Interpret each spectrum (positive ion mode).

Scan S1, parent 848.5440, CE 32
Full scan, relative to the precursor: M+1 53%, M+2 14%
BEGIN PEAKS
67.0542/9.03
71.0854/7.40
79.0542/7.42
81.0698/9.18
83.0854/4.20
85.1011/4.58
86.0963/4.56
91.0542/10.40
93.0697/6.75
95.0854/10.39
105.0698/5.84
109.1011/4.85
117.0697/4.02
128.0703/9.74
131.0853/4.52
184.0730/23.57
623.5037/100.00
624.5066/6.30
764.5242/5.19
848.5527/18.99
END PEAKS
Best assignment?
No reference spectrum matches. Formula: undetermined. Small ions: 105.0698 C8H9+, 95.0854 C7H11+, 93.0697 C7H9+, 91.0542 C7H7+, 81.0698 C6H9+, 79.0542 C6H7+, 71.0854 C5H11+, 67.0542 C5H7+. Retention time: 8.1 min.

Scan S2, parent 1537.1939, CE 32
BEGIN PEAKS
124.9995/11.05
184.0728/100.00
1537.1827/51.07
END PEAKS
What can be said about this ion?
Probably PC 34:1, C42H82NO8P, as [2M+NH4]+. This ion alone may not settle the call. Retention time: 8.6 min.
Peak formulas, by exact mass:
1537.1827 precursor
184.0728 C5H15NO4P+
124.9995 C2H6O4P+

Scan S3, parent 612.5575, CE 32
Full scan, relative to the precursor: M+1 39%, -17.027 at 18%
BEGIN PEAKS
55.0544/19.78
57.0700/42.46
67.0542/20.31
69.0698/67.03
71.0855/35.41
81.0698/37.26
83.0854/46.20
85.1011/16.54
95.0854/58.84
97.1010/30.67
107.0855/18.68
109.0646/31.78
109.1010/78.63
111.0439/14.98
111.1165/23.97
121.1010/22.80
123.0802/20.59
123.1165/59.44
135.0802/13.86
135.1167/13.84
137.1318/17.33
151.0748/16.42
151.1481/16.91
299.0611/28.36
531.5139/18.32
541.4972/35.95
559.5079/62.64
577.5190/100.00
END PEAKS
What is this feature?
Best ion formula, uncertain: C37H74NO5+. Retention time: 7.7 min.
Peak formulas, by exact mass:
577.5190 C37H69O4+
559.5079 C37H67O3+
541.4972 C37H65O2+
531.5139 C36H67O2+
151.1481 C11H19+
151.0748 C9H11O2+
137.1318 C10H17+
135.1167 C10H15+
135.0802 C9H11O+
111.1165 C8H15+
111.0439 C6H7O2+
109.1010 C8H13+
109.0646 C7H9O+
107.0855 C8H11+
97.1010 C7H13+
95.0854 C7H11+
85.1011 C6H13+
83.0854 C6H11+
81.0698 C6H9+
71.0855 C5H11+
69.0698 C5H9+
67.0542 C5H7+
57.0700 C4H9+
55.0544 C4H7+

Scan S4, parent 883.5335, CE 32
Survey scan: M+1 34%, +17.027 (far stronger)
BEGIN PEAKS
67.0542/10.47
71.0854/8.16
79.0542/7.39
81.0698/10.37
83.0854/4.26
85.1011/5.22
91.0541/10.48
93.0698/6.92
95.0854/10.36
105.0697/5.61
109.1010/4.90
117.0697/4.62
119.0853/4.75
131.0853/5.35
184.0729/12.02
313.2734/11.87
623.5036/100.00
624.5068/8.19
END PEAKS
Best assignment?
A weak lead: PI 38:6, C47H79O13P, [M+H]+. Retention time: 8.1 min.
Peak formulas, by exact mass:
313.2734 C19H37O3+
184.0729 C9H12O4+•
131.0853 C10H11+
119.0853 C9H11+
117.0697 C9H9+
109.1010 C8H13+
105.0697 C8H9+
95.0854 C7H11+
93.0698 C7H9+
91.0541 C7H7+
85.1011 C6H13+
83.0854 C6H11+
81.0698 C6H9+
79.0542 C6H7+
71.0854 C5H11+
67.0542 C5H7+

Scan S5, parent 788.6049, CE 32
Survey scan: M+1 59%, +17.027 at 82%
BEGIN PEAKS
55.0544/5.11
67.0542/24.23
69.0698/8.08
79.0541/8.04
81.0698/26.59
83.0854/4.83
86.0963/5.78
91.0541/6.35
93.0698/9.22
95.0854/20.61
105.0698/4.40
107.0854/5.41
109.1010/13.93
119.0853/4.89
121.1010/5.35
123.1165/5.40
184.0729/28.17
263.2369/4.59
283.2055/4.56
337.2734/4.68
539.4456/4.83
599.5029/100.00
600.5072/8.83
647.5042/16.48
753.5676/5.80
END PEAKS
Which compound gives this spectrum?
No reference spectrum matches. Formula: undetermined. Small ions: 109.1010 C8H13+, 107.0854 C8H11+, 95.0854 C7H11+, 93.0698 C7H9+, 91.0541 C7H7+, 86.0963 C5H12N+, 81.0698 C6H9+, 79.0541 C6H7+, 69.0698 C5H9+, 67.0542 C5H7+, 55.0544 C4H7+. Retention time: 8.0 min.

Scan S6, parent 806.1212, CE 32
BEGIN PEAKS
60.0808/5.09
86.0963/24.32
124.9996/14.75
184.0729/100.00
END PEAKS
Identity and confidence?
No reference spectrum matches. Formula: undetermined. Small ions: 86.0963 C5H12N+, 60.0808 C3H10N+. Retention time: 8.3 min.

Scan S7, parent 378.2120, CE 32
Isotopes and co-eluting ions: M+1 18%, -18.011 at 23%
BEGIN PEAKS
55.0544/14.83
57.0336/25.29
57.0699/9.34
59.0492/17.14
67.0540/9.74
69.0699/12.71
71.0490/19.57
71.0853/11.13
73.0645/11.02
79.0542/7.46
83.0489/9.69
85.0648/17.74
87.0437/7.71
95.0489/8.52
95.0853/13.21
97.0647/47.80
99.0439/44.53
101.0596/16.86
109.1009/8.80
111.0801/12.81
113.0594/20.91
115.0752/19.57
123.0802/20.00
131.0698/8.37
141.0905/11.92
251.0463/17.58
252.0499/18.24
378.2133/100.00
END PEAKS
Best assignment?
C17H32NO8+; most likely C17H28O8 as [M+NH4]+. No structure assigned. A better scan would help confirm this. Retention time: 7.7 min.
Peak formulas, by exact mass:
378.2133 precursor
141.0905 C8H13O2+
131.0698 C6H11O3+
115.0752 C6H11O2+
113.0594 C6H9O2+
111.0801 C7H11O+
109.1009 C8H13+
101.0596 C5H9O2+
99.0439 C5H7O2+
97.0647 C6H9O+
95.0853 C7H11+
95.0489 C6H7O+
87.0437 C4H7O2+
85.0648 C5H9O+
83.0489 C5H7O+
79.0542 C6H7+
73.0645 C4H9O+
71.0853 C5H11+
71.0490 C4H7O+
69.0699 C5H9+
67.0540 C5H7+
59.0492 C3H7O+
57.0699 C4H9+
57.0336 C3H5O+
55.0544 C4H7+

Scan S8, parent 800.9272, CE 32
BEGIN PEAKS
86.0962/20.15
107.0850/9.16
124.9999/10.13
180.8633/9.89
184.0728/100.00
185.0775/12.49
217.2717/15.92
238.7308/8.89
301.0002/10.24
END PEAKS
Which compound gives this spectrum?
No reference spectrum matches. Formula: undetermined. Small ions: 107.0850 C8H11+, 86.0962 C5H12N+. Retention time: 8.3 min.

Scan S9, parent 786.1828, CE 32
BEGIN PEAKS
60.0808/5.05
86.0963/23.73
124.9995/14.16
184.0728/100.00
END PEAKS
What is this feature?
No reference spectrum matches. Formula: undetermined. Small ions: 86.0963 C5H12N+, 60.0808 C3H10N+. The spectrum may be mixed. Retention time: 8.8 min.

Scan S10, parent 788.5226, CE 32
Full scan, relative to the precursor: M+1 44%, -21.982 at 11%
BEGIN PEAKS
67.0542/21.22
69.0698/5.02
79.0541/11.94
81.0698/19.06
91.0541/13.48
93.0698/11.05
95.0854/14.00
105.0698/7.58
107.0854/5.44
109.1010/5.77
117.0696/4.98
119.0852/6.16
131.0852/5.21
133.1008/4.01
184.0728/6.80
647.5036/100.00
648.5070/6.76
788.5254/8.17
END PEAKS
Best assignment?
Best ion formula, uncertain: C43H76NNaO8P+. This ion alone may not settle the call. Retention time: 8.1 min.
Peak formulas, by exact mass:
788.5254 precursor
133.1008 C10H13+
131.0852 C10H11+
119.0852 C9H11+
117.0696 C9H9+
109.1010 C8H13+
107.0854 C8H11+
105.0698 C8H9+
95.0854 C7H11+
93.0698 C7H9+
91.0541 C7H7+
81.0698 C6H9+
79.0541 C6H7+
69.0698 C5H9+
67.0542 C5H7+

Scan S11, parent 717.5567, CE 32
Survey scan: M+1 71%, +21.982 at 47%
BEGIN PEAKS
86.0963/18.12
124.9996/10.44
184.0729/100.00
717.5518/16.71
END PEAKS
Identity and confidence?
Best ion formula, uncertain: C39H78N2O7P+. Retention time: 8.1 min.
Peak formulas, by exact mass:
717.5518 precursor
184.0729 C5H15NO4P+
124.9996 C2H6O4P+
86.0963 C5H12N+

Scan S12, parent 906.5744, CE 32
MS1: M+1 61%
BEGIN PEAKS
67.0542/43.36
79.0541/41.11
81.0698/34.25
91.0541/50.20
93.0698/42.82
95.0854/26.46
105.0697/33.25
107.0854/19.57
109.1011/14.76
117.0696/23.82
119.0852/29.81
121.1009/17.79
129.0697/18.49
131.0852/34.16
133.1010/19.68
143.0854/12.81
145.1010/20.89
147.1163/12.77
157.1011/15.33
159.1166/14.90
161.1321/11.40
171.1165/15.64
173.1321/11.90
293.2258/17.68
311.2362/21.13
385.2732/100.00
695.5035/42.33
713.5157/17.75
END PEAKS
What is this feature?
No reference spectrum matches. Formula: undetermined. Small ions: 173.1321 C13H17+, 171.1165 C13H15+, 161.1321 C12H17+, 159.1166 C12H15+, 157.1011 C12H13+, 147.1163 C11H15+, 145.1010 C11H13+, 143.0854 C11H11+, 133.1010 C10H13+, 131.0852 C10H11+, 129.0697 C10H9+, 119.0852 C9H11+, 117.0696 C9H9+, 109.1011 C8H13+, 107.0854 C8H11+, 105.0697 C8H9+, 95.0854 C7H11+, 93.0698 C7H9+, 91.0541 C7H7+, 81.0698 C6H9+, 79.0541 C6H7+, 67.0542 C5H7+. Retention time: 7.8 min.

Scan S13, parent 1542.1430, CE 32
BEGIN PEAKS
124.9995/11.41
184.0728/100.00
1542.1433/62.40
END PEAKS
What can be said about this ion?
Probably PC 34:1, C42H82NO8P, as [2M+Na]+. This ion alone may not settle the call. Retention time: 8.6 min.

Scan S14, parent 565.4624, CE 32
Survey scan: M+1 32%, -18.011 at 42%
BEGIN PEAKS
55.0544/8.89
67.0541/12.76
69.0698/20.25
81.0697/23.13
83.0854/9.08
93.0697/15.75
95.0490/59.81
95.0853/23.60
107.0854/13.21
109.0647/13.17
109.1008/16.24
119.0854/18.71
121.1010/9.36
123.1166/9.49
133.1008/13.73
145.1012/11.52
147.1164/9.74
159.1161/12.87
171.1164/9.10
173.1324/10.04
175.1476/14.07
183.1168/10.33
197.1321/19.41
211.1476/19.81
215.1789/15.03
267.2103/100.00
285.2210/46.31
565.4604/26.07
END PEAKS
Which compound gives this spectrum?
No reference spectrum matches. Candidate ion formulas, none certain: C38H61O3+ 0.73. Assuming C38H61O3+: assigned ions: 285.2210 C20H29O+, 267.2103 C20H27+, 215.1789 C16H23+, 211.1476 C16H19+, 197.1321 C15H17+, 183.1168 C14H15+, 175.1476 C13H19+, 173.1324 C13H17+, 171.1164 C13H15+, 159.1161 C12H15+, 147.1164 C11H15+, 145.1012 C11H13+, 133.1008 C10H13+, 119.0854 C9H11+, 109.1008 C8H13+, 109.0647 C7H9O+, 107.0854 C8H11+, 95.0853 C7H11+, 95.0490 C6H7O+, 93.0697 C7H9+, 83.0854 C6H11+, 81.0697 C6H9+, 69.0698 C5H9+, 67.0541 C5H7+, 55.0544 C4H7+. Retention time: 8.2 min.

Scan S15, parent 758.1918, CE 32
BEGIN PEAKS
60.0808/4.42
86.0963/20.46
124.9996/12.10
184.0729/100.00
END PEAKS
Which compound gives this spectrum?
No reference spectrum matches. Candidate ion formulas, none certain: C28H41NO21P+ 0.35; C46H33NO8P+ 0.23. Small ions: 86.0963 C5H12N+. The spectrum may be mixed. Retention time: 8.5 min.

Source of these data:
Organism: Mus musculus
MS platform: Thermo Q Exactive HF hybrid Orbitrap
Sample: medium: standard chow diet; material: liver
Project: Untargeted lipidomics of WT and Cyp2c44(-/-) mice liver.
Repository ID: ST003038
